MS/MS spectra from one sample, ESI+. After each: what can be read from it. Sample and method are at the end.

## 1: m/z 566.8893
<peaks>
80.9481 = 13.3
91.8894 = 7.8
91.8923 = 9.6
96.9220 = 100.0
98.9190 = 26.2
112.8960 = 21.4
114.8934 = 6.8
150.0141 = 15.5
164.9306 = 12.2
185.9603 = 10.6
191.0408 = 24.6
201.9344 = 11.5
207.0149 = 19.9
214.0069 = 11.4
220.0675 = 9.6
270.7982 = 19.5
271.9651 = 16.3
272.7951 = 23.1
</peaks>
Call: Likely inorganic or metal-containing ion. (p = 0.80). Observed at 0.6 min.

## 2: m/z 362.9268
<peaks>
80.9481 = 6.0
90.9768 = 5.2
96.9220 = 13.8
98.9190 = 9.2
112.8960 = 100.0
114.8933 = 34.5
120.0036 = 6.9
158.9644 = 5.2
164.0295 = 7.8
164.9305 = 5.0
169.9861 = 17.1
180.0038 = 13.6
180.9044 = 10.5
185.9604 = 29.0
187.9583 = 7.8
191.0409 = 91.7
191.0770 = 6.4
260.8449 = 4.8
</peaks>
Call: Likely inorganic or metal-containing ion. (p = 0.80). Observed at 0.6 min.

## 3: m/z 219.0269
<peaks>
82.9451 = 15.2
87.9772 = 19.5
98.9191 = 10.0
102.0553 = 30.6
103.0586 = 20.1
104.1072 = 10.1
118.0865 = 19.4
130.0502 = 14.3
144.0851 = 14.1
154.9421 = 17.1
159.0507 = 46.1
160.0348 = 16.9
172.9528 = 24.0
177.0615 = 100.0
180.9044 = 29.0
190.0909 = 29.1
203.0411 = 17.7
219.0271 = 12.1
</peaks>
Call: Likely inorganic or metal-containing ion. This scan alone may not settle the call. (p = 0.78). Observed at 0.6 min.

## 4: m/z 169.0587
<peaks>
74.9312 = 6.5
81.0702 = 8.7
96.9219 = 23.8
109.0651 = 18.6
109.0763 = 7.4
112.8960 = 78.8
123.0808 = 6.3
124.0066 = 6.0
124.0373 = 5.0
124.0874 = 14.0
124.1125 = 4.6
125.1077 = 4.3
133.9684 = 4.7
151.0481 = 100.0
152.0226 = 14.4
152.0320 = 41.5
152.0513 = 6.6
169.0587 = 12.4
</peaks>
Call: C5H10N2NaO3+; most likely C5H10N2O3 as [M+Na]+. No structure assigned. Observed at 0.6 min.

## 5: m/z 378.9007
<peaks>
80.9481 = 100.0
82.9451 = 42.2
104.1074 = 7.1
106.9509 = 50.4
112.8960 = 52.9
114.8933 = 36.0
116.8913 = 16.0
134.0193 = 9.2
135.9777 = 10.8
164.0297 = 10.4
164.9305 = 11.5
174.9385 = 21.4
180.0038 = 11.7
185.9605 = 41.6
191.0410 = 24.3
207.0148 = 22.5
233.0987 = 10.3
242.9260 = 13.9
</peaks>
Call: Likely inorganic or metal-containing ion. (p = 0.80). Observed at 0.6 min.

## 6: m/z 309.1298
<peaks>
80.9481 = 100.0
81.0338 = 35.0 (C5H5O+)
82.9452 = 31.7
84.0810 = 38.2 (C5H10N+)
97.0286 = 44.0 (C5H5O2+)
128.0710 = 41.2 (C6H10NO2+ (C5H11NO6 lost))
130.0503 = 96.4 (C5H8NO3+ (C6H13NO5 lost))
158.9967 = 47.8
164.9304 = 99.7
191.0409 = 66.0
191.0770 = 25.4
208.0610 = 73.1 (C10H10NO4+ (CH11NO4 lost))
225.0872 = 81.0 (C10H13N2O4+ (CH8O4 lost))
225.1237 = 35.1
226.0149 = 39.0
273.1084 = 98.1 (C11H17N2O6+ (2 H2O lost))
274.0362 = 32.2
291.1189 = 40.4 (C11H19N2O7+ (H2O lost))
</peaks>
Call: Best ion formula, uncertain: C11H21N2O8+. This scan alone may not settle the call. (p = 0.87). Observed at 0.7 min.

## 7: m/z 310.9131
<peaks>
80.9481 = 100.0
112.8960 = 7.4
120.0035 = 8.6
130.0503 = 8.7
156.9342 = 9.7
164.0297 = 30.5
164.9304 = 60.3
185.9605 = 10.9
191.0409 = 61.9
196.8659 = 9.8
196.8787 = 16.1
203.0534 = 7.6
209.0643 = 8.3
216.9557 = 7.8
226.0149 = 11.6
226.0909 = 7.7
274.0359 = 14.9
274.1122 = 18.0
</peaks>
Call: Likely inorganic or metal-containing ion. This scan alone may not settle the call. (p = 0.78). Observed at 0.6 min.

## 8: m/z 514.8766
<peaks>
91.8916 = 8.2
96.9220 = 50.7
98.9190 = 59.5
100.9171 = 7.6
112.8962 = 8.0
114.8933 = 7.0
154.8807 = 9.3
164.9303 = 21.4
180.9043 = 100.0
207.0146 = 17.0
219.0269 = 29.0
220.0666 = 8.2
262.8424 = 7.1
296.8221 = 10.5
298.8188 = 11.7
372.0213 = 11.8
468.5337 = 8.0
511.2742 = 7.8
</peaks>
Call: Likely inorganic or metal-containing ion. (p = 0.80). Observed at 0.6 min.

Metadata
Organism or sample type: Rattus norvegicus
Acquired on: Q Exactive
Sex: female
Data set: Nicotine Feeding Response Metabolomics
